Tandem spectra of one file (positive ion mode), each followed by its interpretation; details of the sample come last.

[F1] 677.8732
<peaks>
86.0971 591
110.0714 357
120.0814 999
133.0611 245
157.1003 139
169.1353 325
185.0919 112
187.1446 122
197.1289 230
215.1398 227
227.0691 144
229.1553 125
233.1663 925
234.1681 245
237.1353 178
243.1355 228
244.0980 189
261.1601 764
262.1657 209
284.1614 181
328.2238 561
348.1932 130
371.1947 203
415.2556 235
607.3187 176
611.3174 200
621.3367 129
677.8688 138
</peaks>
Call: By mass alone: 120.0814 C8H10N+, 110.0714 C5H8N3+, 86.0971 C5H12N+. No confident formula. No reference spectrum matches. Retention 251 s.

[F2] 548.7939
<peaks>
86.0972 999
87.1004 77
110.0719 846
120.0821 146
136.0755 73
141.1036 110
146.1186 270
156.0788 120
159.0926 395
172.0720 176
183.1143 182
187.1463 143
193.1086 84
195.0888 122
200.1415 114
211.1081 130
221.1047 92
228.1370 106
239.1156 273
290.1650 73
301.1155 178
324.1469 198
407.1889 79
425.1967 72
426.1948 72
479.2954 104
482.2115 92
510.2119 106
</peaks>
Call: By mass alone: 172.0720 C6H10N3O3+, 159.0926 C10H11N2+, 86.0972 C5H12N+. No confident formula. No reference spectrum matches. Retention 252 s.

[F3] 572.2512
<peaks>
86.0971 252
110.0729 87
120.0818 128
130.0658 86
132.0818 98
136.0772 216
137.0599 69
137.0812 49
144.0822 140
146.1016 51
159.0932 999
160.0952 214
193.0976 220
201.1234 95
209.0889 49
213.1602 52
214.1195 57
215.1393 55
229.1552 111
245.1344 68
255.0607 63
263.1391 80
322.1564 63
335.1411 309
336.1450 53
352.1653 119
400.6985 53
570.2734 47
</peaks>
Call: Fragments: 335.1411 C20H19N2O3+, 193.0976 C10H13N2O2+, 159.0932 C10H11N2+, 144.0822 C10H10N+, 136.0772 C8H10NO+, 86.0971 C5H12N+. Ion formula probably C31H34N5O6+. Confidence 0.63. Retention 253 s.

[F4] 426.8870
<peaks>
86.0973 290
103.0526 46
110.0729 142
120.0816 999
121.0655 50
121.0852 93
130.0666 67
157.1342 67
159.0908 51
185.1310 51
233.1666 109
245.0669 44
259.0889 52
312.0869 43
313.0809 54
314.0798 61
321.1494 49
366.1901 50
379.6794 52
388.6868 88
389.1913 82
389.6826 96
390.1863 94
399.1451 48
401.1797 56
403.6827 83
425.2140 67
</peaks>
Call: By mass alone: 130.0666 C9H8N+, 120.0816 C8H10N+, 86.0973 C5H12N+. No confident formula. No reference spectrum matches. Retention 256 s.

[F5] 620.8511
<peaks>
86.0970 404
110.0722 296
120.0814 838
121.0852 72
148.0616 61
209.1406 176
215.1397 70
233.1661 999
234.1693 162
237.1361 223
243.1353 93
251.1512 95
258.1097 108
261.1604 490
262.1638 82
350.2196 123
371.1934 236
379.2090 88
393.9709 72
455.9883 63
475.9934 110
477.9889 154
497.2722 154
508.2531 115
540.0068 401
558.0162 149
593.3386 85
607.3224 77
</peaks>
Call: By mass alone: 120.0814 C8H10N+, 86.0970 C5H12N+. No confident formula. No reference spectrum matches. Retention 257 s.

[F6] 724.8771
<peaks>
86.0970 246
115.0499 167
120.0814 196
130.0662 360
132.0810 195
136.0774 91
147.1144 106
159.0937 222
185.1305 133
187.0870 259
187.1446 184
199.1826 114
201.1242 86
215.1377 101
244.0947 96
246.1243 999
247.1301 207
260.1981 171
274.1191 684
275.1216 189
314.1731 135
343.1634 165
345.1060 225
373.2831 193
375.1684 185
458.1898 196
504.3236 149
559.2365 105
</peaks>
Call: By mass alone: 130.0662 C9H8N+, 120.0814 C8H10N+, 86.0970 C5H12N+. No confident formula. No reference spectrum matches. Retention 258 s.

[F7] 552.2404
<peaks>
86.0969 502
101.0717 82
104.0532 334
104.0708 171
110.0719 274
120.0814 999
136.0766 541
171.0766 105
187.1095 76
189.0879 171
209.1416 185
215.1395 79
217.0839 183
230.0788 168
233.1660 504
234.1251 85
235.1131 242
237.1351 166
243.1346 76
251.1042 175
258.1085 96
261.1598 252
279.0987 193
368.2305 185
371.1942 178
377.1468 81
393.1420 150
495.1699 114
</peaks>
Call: By mass alone: 120.0814 C8H10N+, 104.0708 C4H10NO2+, 86.0969 C5H12N+. Tentative formulas, best first: C22H38N3O13+, score 0.11. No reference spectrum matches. Retention 262 s.

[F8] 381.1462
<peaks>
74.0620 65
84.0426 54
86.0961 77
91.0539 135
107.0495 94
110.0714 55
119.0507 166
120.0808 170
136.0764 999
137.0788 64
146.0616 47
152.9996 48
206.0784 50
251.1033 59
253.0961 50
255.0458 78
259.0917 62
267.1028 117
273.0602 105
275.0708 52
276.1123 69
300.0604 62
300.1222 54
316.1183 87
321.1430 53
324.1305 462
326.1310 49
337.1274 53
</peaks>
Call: Assigned ions: 136.0764 C8H10NO+, 120.0808 C8H10N+. C21H21N2O5+; most likely C21H20N2O5 as [M+H]+. No structure assigned. Confidence 0.76. Retention 262 s.

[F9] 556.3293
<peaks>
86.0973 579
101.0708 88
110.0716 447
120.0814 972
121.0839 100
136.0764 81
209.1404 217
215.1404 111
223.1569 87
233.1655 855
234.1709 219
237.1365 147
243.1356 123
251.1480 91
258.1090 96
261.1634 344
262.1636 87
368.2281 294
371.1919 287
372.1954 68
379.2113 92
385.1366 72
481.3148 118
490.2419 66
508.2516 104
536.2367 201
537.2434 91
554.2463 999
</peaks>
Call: By mass alone: 120.0814 C8H10N+, 110.0716 C5H8N3+, 86.0973 C5H12N+. No confident formula. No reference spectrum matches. Retention 264 s.

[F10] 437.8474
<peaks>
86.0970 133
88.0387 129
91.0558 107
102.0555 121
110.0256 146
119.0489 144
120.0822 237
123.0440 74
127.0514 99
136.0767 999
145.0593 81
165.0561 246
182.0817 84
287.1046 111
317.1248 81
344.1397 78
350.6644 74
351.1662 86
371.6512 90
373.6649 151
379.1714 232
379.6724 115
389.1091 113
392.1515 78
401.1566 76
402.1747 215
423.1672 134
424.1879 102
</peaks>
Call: By mass alone: 136.0767 C8H10NO+, 120.0822 C8H10N+, 86.0970 C5H12N+. No confident formula. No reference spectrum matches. Retention 265 s.

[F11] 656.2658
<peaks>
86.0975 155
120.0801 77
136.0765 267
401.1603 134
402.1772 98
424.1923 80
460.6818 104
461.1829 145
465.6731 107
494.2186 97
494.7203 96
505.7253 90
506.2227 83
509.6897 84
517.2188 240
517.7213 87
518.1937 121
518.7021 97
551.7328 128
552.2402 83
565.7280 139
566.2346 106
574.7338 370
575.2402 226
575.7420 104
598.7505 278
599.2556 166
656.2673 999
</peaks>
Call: By mass alone: 86.0975 C5H12N+. No confident formula. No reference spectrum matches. Retention 266 s.

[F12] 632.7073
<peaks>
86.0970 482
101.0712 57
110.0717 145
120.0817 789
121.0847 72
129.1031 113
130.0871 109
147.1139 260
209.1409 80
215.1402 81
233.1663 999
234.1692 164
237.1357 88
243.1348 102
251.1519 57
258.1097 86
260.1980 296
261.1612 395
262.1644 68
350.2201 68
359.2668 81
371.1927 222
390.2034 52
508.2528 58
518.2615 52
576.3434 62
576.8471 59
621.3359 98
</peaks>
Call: By mass alone: 120.0817 C8H10N+, 110.0717 C5H8N3+, 86.0970 C5H12N+. No confident formula. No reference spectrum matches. Retention 270 s.

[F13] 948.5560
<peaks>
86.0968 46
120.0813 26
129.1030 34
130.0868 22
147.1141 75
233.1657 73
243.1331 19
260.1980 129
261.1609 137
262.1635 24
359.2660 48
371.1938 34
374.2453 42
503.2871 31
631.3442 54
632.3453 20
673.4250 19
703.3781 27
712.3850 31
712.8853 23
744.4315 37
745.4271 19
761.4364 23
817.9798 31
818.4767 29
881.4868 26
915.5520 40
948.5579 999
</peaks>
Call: Ion formula probably C49H74N9O10+. Confidence 0.66. Retention 270 s.

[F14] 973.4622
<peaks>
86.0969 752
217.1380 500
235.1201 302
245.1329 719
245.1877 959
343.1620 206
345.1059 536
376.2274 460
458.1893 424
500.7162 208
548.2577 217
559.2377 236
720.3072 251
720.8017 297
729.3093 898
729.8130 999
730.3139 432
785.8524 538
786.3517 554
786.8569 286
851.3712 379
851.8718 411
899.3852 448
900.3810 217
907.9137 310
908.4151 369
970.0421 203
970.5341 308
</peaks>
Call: By mass alone: 86.0969 C5H12N+. No confident formula. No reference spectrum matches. Retention 271 s.

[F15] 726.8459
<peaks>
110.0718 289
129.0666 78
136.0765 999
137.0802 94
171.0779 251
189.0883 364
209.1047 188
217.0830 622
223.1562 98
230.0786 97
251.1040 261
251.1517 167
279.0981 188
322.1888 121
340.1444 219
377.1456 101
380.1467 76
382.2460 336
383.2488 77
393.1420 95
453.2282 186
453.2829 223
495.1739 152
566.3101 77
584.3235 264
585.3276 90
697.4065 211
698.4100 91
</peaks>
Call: By mass alone: 129.0666 C5H9N2O2+. No confident formula. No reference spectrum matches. Retention 272 s.

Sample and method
Source: Mus musculus
Mass spectrometer: maXis
Preparation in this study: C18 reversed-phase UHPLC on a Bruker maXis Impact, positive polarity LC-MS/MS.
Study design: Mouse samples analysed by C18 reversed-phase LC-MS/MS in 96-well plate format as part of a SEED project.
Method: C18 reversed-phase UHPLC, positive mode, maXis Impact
Title: SEED - select analysis files
